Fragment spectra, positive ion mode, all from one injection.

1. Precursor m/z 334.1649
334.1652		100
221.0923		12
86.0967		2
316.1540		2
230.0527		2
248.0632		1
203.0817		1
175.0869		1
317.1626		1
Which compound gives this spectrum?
Precursor loses H2O to 316.1540. Low-mass fragments fit 86.0967 C5H12N+. No confident formula. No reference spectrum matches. Collision energy 20.

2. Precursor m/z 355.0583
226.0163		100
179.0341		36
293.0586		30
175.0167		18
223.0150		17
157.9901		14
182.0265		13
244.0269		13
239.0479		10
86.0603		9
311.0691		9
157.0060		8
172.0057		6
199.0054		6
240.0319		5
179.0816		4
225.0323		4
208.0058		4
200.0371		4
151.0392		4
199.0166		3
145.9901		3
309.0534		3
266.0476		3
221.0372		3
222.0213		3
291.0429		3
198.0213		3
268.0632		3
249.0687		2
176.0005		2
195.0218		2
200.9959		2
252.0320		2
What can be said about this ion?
Best ion formula, uncertain: C12H16N2NaO7S+. A better scan would help confirm this. Collision energy 40.
Chance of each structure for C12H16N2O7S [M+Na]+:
COC(=O)Cc1cn(C2OC(CO)C(O)C2O)c(=S)[nH]c1=O, p=0.23
none of these, p=0.77
Annotated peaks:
86.0603 = C4H8NO+
157.9901 = C5H4NO3S+ loss of C7H12NNaO4
172.0057 = C6H6NO3S+ loss of C6H10NNaO4
179.0341 = C9H7O4+ loss of C3H9N2NaO3S
179.0816 = C9H11N2O2+ loss of C3H5NaO5S
182.0265 = C8H8NO2S+ loss of C4H8NNaO5
199.0054 = C8H7O4S+ loss of C4H9N2NaO3
223.0150 = C7H8N2NaO3S+ loss of C5H8O4
226.0163 = C9H8NO4S+ loss of C3H8NNaO3
239.0479 = C10H11N2O3S+ loss of C2H5NaO4
240.0319 = C10H10NO4S+ loss of C2H6NNaO3
244.0269 = C9H10NO5S+ loss of C3H6NNaO2

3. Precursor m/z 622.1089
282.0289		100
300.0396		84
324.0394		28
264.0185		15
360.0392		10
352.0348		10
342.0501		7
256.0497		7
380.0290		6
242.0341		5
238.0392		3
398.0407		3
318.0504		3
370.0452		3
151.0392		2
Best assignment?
Tentative formulas, best first: C23H30NO15P2+, score 0.19. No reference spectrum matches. Collision energy 30.

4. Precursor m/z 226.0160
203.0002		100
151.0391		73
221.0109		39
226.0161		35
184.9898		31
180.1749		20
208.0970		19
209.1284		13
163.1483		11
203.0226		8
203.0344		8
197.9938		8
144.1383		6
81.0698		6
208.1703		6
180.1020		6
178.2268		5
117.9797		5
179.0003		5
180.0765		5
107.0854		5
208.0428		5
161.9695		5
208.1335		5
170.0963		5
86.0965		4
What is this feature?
No confident formula. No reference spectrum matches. Collision energy 20.

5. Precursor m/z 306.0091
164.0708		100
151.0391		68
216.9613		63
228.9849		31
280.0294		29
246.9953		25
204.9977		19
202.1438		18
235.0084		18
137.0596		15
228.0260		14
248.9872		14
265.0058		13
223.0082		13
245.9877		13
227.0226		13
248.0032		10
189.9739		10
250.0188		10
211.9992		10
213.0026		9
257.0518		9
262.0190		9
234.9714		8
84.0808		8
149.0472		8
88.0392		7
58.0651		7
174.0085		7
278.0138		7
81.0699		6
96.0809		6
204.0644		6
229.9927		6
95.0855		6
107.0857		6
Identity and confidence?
Precursor loses C2H4O2 to 245.9877. Low-mass fragments fit 96.0809 C6H10N+, 95.0855 C7H11+, 88.0392 C3H6NO2+, 84.0808 C5H10N+, 81.0699 C6H9+, 58.0651 C3H8N+. No confident formula. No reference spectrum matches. Collision energy 40.

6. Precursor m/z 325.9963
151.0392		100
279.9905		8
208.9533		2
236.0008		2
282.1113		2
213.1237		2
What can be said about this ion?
Tentative formulas, best first: C12H11Cl2NNaO4+, score 0.13. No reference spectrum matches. Collision energy 25.

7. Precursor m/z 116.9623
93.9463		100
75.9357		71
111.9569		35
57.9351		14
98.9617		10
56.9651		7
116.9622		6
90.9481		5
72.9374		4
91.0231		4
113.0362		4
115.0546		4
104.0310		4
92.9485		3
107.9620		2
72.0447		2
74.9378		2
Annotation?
Reads as inorganic or metal-containing ion. Collision energy 20.

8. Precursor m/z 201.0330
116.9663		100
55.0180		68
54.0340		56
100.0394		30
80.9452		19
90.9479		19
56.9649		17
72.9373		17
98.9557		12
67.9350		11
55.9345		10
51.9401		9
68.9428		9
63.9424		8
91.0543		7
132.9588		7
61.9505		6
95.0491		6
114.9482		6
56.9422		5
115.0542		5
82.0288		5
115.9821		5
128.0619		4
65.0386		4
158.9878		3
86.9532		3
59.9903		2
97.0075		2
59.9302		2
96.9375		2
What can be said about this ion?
Best ion formula, uncertain: C7H9N2O3S+. May be an in-source fragment. Much of the strong signal is not assigned to this ion. Collision energy 80.

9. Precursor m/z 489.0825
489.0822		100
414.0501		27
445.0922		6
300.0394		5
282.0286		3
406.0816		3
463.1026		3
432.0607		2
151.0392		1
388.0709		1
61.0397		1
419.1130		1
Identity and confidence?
Precursor loses CO2 to 445.0922, C2H5NO2 to 414.0501. No confident formula. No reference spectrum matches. Collision energy 15.

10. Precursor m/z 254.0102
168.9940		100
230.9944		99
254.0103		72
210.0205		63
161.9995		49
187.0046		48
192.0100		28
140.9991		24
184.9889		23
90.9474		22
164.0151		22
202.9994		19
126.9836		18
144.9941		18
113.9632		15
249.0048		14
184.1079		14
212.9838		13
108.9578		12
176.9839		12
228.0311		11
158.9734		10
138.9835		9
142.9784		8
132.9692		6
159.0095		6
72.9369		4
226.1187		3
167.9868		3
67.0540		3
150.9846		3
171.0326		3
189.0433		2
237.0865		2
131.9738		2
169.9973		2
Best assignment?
Probably not a sample metabolite as such: iron adduct ion, FeC9H12NO4+. Collision energy 20.

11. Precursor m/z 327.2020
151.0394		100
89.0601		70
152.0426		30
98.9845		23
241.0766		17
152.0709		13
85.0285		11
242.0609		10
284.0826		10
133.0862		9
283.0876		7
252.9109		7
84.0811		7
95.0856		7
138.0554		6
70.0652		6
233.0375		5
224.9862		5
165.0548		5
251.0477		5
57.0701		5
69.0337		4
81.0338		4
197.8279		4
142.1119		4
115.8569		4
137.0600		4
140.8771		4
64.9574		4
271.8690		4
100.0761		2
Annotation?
[M+H]+ of C14H30O8; best candidate, uncertain: heptaethylene glycol, OCCOCCOCCOCCOCCOCCOCCO. Collision energy 40.
Chance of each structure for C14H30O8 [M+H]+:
heptaethylene glycol, OCCOCCOCCOCCOCCOCCOCCO, p=0.62
none of these, p=0.38
Annotated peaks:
57.0701 = C4H9+
69.0337 = C4H5O+
81.0338 = C5H5O+
85.0285 = C4H5O2+
89.0601 = C4H9O2+
95.0856 = C7H11+
133.0862 = C6H13O3+ loss of C8H18O5
137.0600 = C8H9O2+ loss of C6H22O6
151.0394 = C8H7O3+ loss of C6H24O5
165.0548 = C9H9O3+ loss of C5H22O5

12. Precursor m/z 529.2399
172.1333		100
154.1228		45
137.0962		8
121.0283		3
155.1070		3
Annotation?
Tentative formulas, best first: C24H37N2O11+, score 0.60. Assuming C24H37N2O11+: fragment formulas: 172.1333 C9H18NO2+, 154.1228 C9H16NO+, 137.0962 C9H13O+. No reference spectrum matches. Collision energy 40.

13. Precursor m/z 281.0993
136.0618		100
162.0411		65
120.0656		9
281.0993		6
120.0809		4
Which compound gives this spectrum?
[M+H]+ of C10H12N6O4; best candidate, uncertain: 3-hydroxy-2-(7H-purin-6-ylcarbamoylamino)butanoic acid, CC(O)C(NC(=O)Nc1ncnc2nc[nH]c12)C(=O)O. Collision energy 25.
Chance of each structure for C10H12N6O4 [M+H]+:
3-hydroxy-2-(7H-purin-6-ylcarbamoylamino)butanoic acid, CC(O)C(NC(=O)Nc1ncnc2nc[nH]c12)C(=O)O, p=0.66
none of these, p=0.34
Annotated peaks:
120.0656 = C4H10NO3+ loss of C6H3N5O
136.0618 = C5H6N5+ loss of C5H7NO4
162.0411 = C6H4N5O+ loss of C4H9NO3
281.0993 = precursor

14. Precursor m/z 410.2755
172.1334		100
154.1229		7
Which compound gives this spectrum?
Tentative formulas, best first: C19H40NO8+, score 0.52. Assuming C19H40NO8+: main product ions: 172.1334 C9H18NO2+, 154.1229 C9H16NO+. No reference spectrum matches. Collision energy 25.

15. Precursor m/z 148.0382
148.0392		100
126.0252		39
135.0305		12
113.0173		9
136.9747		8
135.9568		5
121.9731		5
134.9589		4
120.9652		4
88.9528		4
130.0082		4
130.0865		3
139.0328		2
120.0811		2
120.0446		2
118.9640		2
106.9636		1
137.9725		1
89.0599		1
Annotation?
Low-mass fragments fit 135.0305 C5H3N4O+. No confident formula. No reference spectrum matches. Collision energy 20.

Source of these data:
Study organism: Homo sapiens
Project: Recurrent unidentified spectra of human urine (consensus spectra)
